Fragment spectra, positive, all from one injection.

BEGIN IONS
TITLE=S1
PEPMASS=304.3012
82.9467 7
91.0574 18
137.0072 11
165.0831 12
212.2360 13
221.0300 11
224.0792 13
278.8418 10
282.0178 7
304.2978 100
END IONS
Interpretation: Tentative composition C21H38N+. It comes off at 5.5 min.

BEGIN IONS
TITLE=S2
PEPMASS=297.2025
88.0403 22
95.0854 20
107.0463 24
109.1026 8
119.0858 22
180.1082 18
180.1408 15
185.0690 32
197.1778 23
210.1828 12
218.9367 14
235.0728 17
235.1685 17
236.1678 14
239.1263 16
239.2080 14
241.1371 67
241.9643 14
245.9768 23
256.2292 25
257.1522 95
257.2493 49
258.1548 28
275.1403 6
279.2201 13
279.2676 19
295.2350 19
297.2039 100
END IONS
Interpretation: Tentative composition C15H30NaO4+. This ion alone may not settle the call. Much of the strong signal is not assigned to this ion. It comes off at 5.8 min.

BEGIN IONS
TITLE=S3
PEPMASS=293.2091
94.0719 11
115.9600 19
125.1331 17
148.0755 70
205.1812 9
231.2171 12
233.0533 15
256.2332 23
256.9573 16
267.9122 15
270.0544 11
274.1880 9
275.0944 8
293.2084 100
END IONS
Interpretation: Tentative composition C16H30NaO3+. This ion alone may not settle the call. Much of the strong signal is not assigned to this ion. It comes off at 5.9 min.

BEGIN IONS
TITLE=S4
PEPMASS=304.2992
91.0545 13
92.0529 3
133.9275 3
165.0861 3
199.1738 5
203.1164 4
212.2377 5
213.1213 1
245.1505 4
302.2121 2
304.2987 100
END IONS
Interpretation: Assigned ions: 212.2377 C14H30N+, 91.0545 C7H7+. The ion is C21H38N+. It comes off at 5.5 min.

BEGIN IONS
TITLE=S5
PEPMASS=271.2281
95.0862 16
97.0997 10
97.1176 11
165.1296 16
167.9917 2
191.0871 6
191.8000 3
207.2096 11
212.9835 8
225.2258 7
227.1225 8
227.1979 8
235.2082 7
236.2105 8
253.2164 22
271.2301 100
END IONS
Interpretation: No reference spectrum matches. No confident formula. Precursor loses H2O to 253.2164. Small ions: 95.0862 C7H11+. It comes off at 5.9 min.

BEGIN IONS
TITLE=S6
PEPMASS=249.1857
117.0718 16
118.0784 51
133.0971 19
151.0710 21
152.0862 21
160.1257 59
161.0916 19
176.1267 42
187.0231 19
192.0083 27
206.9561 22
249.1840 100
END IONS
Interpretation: Tentative composition C16H25O2+. It comes off at 5.8 min.

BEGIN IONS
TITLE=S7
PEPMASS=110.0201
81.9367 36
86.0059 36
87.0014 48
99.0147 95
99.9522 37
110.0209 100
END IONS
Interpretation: Reads as magnesium adduct ion (MgC2H7O2Na+). A better scan would help confirm this. (p = 0.77). It comes off at 5.8 min.

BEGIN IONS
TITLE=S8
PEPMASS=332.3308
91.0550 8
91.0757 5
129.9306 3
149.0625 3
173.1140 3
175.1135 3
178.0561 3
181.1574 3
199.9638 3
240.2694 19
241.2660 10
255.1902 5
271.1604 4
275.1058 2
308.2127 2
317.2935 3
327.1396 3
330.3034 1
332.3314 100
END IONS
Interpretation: Peaks explained: 240.2694 C16H34N+, 91.0550 C7H7+. Benzyl-dimethyl-tetradecylammonium, CCCCCCCCCCCCCC[N+](C)(C)Cc1ccccc1 or a close isomer (C23H42N, [M]+). It comes off at 6.0 min.

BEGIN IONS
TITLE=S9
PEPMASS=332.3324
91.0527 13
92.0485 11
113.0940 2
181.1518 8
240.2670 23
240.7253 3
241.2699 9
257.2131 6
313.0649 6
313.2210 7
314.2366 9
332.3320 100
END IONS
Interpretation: Tentatively Benzyl-dimethyl-tetradecylammonium, CCCCCCCCCCCCCC[N+](C)(C)Cc1ccccc1 or a related isomer (C23H42N, [M]+). It comes off at 6.0 min.

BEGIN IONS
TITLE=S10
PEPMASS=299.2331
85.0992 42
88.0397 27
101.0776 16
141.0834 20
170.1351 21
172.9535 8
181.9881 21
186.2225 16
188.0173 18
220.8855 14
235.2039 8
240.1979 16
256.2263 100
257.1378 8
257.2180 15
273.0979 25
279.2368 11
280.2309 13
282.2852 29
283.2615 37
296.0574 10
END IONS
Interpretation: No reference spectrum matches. No confident formula. Precursor loses HNCO to 256.2263. Small ions: 88.0397 C3H6NO2+. It comes off at 5.9 min.

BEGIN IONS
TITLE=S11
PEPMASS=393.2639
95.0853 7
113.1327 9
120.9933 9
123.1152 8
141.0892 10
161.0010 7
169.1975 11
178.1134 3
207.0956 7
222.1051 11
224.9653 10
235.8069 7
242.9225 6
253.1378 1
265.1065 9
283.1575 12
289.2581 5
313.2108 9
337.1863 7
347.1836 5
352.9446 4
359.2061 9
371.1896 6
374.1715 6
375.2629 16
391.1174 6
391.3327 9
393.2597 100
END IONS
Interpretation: Tentative composition C21H38NaO5+. This ion alone may not settle the call. It comes off at 6.0 min.

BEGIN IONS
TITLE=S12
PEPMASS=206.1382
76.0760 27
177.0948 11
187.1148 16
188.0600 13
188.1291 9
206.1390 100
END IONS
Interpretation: Peaks explained: 188.1291 C9H18NO3+, 76.0760 C3H10NO+. Likely Dexpanthenol, CC(C)(CO)C(O)C(=O)NCCCO (C9H19NO4, [M+H]+). It comes off at 5.6 min.

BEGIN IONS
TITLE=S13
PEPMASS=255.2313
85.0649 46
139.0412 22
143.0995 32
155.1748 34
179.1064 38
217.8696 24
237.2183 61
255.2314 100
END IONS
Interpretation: The ion is C16H31O2+. A better scan would help confirm this. It comes off at 5.7 min.

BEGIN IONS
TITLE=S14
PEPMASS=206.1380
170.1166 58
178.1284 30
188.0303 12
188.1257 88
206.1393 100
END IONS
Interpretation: Ion C9H20NO4+, likely [M+H]+ of C9H19NO4; structure open. It comes off at 5.5 min.

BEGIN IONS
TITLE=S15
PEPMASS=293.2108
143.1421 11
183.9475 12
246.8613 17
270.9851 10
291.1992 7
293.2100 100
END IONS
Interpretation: Tentative composition C16H30NaO3+. This ion alone may not settle the call. It comes off at 5.9 min.

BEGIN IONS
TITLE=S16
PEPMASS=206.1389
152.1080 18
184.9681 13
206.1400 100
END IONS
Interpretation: Ion C9H20NO4+, likely [M+H]+ of C9H19NO4; structure open. A better scan would help confirm this. (p = 0.87). It comes off at 5.4 min.
Candidates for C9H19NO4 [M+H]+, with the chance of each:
26% Dexpanthenol, CC(C)(CO)C(O)C(=O)NCCCO
4% 2-(hydroxymethyl)-2-propylpiperidine-3,4,5-triol, CCCC1(CO)NCC(O)C(O)C1O
70% not listed

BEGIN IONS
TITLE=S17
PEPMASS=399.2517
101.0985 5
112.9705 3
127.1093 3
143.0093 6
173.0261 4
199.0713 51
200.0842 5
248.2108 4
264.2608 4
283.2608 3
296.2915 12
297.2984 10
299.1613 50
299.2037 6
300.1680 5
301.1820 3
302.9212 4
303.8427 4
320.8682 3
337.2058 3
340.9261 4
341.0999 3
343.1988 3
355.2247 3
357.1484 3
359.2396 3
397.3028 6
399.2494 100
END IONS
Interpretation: Main product ions: 299.1613 C12H28O6P+, 143.0093 C2H8O5P+. The ion is C18H40O7P+. It comes off at 6.0 min.

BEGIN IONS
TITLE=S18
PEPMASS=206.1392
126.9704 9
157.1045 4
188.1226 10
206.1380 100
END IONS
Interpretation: Tentative composition C9H20NO4+. It comes off at 5.9 min.

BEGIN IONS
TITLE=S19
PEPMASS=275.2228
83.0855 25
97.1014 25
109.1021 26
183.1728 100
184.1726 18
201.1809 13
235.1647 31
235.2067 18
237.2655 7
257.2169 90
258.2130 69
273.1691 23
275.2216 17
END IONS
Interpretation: The ion is C15H31O4+. A better scan would help confirm this. Much of the strong signal is not assigned to this ion. It comes off at 5.8 min.

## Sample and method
Sample origin: Homo sapiens
Instrument: maXis
Study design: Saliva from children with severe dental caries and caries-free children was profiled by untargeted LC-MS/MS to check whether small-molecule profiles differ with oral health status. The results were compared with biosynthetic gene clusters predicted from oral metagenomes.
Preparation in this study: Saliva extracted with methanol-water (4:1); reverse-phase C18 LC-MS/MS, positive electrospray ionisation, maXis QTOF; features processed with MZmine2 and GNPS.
Method: C18 reverse phase, ESI positive, maXis
Extract: methanol-water (4:1)
Dentition stage: Mixed
Material: saliva
Clinical group: severe dental caries
Project: Children Saliva
Keywords: Saliva Childhood Caries Health
MassIVE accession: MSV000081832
